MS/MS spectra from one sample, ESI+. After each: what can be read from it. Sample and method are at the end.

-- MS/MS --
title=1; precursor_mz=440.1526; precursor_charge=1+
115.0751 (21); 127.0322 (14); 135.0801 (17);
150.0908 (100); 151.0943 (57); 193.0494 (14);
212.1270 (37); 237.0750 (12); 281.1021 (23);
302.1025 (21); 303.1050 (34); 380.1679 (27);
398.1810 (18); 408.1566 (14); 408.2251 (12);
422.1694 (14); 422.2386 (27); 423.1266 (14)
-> Losses from the precursor: NH3 to 423.1266, C8H13NO5 to 237.0750. By mass alone: 150.0908 C9H12NO+, 135.0801 C9H11O+, 115.0751 C6H11O2+. It comes off at 704 s.

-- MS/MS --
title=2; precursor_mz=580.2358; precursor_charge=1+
149.0228 (28) = C8H5O3+; 157.0490 (19) = C7H9O4+; 189.0535 (18) = C11H9O3+;
193.0490 (63) = C10H9O4+; 203.1411 (10); 246.1208 (8);
251.0902 (100) = C13H15O5+; 255.0858 (12) = C12H15O6+; 265.0686 (33);
281.1011 (36) = C14H17O6+; 295.1170 (98) = C15H19O6+; 341.0664 (12);
385.0900 (38); 429.1181 (24); 443.1982 (8);
471.8939 (7); 473.1429 (32); 487.1598 (14)
-> C28H38NO12+; most likely C28H34O12 as [M+NH4]+. No structure assigned. It comes off at 758 s.

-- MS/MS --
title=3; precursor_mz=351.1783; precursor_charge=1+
59.0488 (17) = C3H7O+; 69.0695 (18) = C5H9+; 117.0542 (3) = C5H9O3+;
117.0906 (4) = C6H13O2+; 149.0229 (85) = C8H5O3+; 163.0385 (19) = C9H7O3+;
193.0490 (4) = C10H9O4+; 207.0646 (63) = C11H11O4+; 217.0853 (58) = C13H13O3+;
235.0957 (5) = C13H15O4+; 261.1104 (2); 275.1270 (14) = C16H19O4+ loss of C3H8O2;
283.0804 (15); 333.1095 (3); 351.1789 (100) = C19H27O6+ (precursor)
-> Ion formula probably C19H27O6+. Likely class: Benzene and substituted derivatives. It comes off at 756 s.

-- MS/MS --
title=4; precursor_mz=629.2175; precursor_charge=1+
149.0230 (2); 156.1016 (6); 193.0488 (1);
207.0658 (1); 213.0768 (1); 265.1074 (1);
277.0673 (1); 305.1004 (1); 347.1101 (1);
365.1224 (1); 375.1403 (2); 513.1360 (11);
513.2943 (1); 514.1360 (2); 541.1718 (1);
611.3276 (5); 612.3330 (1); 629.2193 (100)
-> C30H38NaO13+; most likely C30H38O13 as [M+Na]+. No structure assigned. It comes off at 783 s.

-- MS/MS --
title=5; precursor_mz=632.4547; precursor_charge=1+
57.0331 (19) = C3H5O+; 59.0488 (26) = C3H7O+; 73.0281 (8) = C3H5O2+;
75.0437 (45) = C3H7O2+; 91.0384 (7) = C3H7O3+; 97.0643 (4) = C6H9O+;
99.0800 (12) = C6H11O+; 101.0959 (5) = C6H13O+; 113.0594 (5) = C6H9O2+;
115.0749 (32) = C6H11O2+; 117.0537 (3); 117.0905 (25) = C6H13O2+;
133.0855 (100) = C6H13O3+; 173.1168 (23) = C9H17O3+; 175.1322 (6) = C9H19O3+;
191.1273 (26) = C9H19O4+; 231.1586 (10) = C12H23O4+; 249.1693 (4)
-> [M+NH4]+ of C30H62O12; a weak lead is CC(O)COC(C)COC(C)COC(COCC(C)OCC(C)OC(C)CO)COCC(C)OCC(C)OC(C)CO or something close to it. It comes off at 774 s.

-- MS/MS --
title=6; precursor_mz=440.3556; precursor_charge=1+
69.0695 (3); 83.0851 (3); 89.0592 (24) = C4H9O2+;
97.1006 (6) = C7H13+; 107.0697 (3); 111.1163 (12) = C8H15+;
133.0854 (48) = C6H13O3+; 151.0960 (7) = C6H15O4+; 177.1115 (11) = C8H17O4+;
195.1219 (5) = C8H19O5+; 239.1481 (100) = C10H23O6+
-> C22H50NO7+; most likely C22H46O7 as [M+NH4]+. No structure assigned. It comes off at 823 s.
Ranked candidates for C22H46O7 [M+NH4]+: 21% OCCCCCCCCCCCCOCCOCCOCCOCCOCCO; 5% CCCCCCCCCCC(O)COCCOCCOCCOCCOCCO; 74% none of these

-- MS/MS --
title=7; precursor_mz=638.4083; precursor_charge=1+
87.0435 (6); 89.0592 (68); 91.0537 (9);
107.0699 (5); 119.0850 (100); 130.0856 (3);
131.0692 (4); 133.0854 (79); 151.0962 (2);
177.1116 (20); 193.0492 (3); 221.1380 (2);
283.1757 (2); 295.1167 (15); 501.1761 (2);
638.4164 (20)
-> Ranked ion formulas (unconfirmed): C31H60NO12+ (86% of fragment height). Top candidate: [M+NH4]+ of C31H56O12. Assuming C31H60NO12+: peaks explained: 295.1167 C15H19O6+, 177.1116 C8H17O4+, 133.0854 C6H13O3+, 119.0850 C9H11+, 107.0699 C4H11O3+, 91.0537 C7H7+, 89.0592 C4H9O2+, 87.0435 C4H7O2+. It comes off at 770 s.

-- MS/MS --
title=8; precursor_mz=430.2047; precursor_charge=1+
59.0488 (7) = C3H7O+; 93.0694 (4) = C7H9+; 96.0803 (3);
112.0751 (6); 115.0751 (3); 117.0542 (58) = C5H9O3+;
131.0699 (9) = C6H11O3+; 149.0230 (17) = C8H5O3+; 163.0386 (39) = C9H7O3+;
189.0545 (4); 193.0491 (77) = C10H9O4+; 207.0648 (27) = C11H11O4+;
283.0805 (100) = C13H15O7+; 297.0954 (10) = C14H17O7+; 309.0963 (3);
323.1116 (42); 412.2125 (3); 412.2860 (3)
-> C20H32NO9+; most likely C20H28O9 as [M+NH4]+. No structure assigned. It comes off at 716 s.

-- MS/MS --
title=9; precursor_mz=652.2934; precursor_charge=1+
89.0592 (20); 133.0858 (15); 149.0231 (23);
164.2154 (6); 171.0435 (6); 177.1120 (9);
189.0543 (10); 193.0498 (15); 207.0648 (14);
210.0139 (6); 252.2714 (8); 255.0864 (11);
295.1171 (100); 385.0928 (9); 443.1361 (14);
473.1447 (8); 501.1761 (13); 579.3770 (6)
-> By mass alone: 133.0858 C6H13O3+, 89.0592 C4H9O2+. It comes off at 771 s.

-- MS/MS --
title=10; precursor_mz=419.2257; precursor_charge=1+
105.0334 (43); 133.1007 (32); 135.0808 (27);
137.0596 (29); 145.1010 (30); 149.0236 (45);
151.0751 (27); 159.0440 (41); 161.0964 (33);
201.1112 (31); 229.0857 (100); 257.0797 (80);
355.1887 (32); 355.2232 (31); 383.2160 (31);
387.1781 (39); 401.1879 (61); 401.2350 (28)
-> Ion formula probably C20H35O9+. This ion alone may not settle the call. It comes off at 719 s.

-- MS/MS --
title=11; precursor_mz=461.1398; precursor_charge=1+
101.0594 (2) = C5H9O2+; 129.0539 (1) = C6H9O3+; 183.1017 (1) = C10H15O3+;
207.0629 (1) = C9H12NaO4+; 211.0960 (11) = C11H15O4+; 212.0996 (3);
250.1437 (1); 251.1467 (1); 323.1485 (1) = C17H23O6+;
345.1301 (1) = C17H22NaO6+; 363.1407 (1) = C17H24NaO7+ loss of C4H2O3; 461.1407 (100) = C21H26NaO10+ (precursor)
-> Ion formula probably C21H26NaO10+. This scan alone may not settle the call. It comes off at 743 s.

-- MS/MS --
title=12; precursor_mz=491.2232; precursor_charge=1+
110.0961 (1); 129.0519 (2) = C4H10NaO3+; 149.0234 (1);
149.0961 (1); 189.1277 (1); 193.0493 (1) = C10H9O4+;
235.0959 (1); 255.0851 (1); 375.1406 (24) = C18H24NaO7+;
376.1448 (1); 393.0769 (1); 403.1738 (1);
419.1685 (1); 433.1135 (1); 463.1547 (1);
472.3763 (1); 473.1348 (1); 491.2260 (100) = C24H36NaO9+ (precursor)
-> Ion formula probably C24H36NaO9+. It comes off at 746 s.

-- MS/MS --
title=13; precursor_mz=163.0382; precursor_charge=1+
105.0330 (1) = C7H5O+ loss of C2H2O2; 107.0850 (1); 121.1007 (1);
133.0280 (3) = C8H5O2+ loss of CH2O; 135.0437 (2) = C8H7O2+ loss of CO; 135.0801 (1);
145.1008 (1); 163.0386 (100) = C9H7O3+ (precursor)
-> C9H7O3+; most likely C9H6O3 as [M+H]+. No structure assigned. It comes off at 733 s.
Ranked candidates for C9H6O3 [M+H]+: 7% 4-Methylphthalic anhydride, Cc1ccc2c(c1)C(=O)OC2=O; 5% 1a,7b-dihydrooxireno[2,3-c]isochromen-3-one, O=C1OC2OC2c2ccccc21; 88% none of these

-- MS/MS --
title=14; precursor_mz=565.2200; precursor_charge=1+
149.0233 (1) = C8H5O3+; 227.0516 (3) = C8H12NaO6+; 245.0622 (2) = C8H14NaO7+;
253.1055 (1) = C13H17O5+; 255.0834 (1) = C10H16NaO6+; 301.1248 (1) = C12H22NaO7+;
321.1687 (7) = C18H25O5+; 322.1722 (1); 361.1615 (1) = C18H26NaO6+;
363.1400 (1) = C17H24NaO7+; 431.1664 (6) = C21H28NaO8+; 433.1452 (2) = C20H26NaO9+;
449.1393 (1) = C20H26NaO10+; 479.1515 (1) = C21H28NaO11+ loss of C5H10O; 506.3359 (1);
547.2100 (1); 565.2240 (100) = C26H38NaO12+ (precursor)
-> C26H38NaO12+; most likely C26H38O12 as [M+Na]+. No structure assigned. It comes off at 788 s.

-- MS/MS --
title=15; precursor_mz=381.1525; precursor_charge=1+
57.0333 (62) = C3H5O+; 95.0857 (48) = C7H11+; 115.0750 (84) = C6H11O2+;
137.0950 (51) = C9H13O+; 145.1008 (61) = C11H13+; 149.0230 (41) = C8H5O3+;
157.1007 (49) = C12H13+; 157.1220 (82) = C9H17O2+; 158.1255 (80);
173.1325 (37) = C13H17+; 175.1113 (52) = C12H15O+; 193.0480 (37) = C10H9O4+;
197.1308 (51); 253.1589 (38); 308.1191 (47);
335.1985 (56); 363.1881 (100); 363.2311 (82)
-> Ion formula probably C19H25O8+. This ion alone may not settle the call. It comes off at 781 s.

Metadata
Source given for the study: environmental samples
Mass spectrometer: LTQ Orbitrap Elite
Sample: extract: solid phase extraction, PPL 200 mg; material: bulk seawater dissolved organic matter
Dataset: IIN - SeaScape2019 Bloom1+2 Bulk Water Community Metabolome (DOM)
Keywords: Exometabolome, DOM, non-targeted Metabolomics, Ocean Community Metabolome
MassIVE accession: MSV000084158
